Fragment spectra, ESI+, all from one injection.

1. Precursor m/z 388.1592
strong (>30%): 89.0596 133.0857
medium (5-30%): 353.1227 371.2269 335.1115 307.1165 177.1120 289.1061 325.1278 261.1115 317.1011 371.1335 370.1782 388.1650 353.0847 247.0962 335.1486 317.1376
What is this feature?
Fragments with one fitting formula: 89.0596 C4H9O2+. Possible markers: 89.0596 (polyethylene glycol unit). Eluted at 3.3 min.

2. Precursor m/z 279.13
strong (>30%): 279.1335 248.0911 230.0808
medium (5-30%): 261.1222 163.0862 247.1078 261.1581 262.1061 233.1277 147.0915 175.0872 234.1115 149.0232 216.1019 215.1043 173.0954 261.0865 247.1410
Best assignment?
Unknown. Eluted at 3.3 min.

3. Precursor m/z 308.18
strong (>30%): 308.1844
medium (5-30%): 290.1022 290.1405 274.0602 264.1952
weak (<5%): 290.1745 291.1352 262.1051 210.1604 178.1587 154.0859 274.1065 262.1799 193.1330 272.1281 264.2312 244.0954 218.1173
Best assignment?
Not annotated. Eluted at 3.3 min.
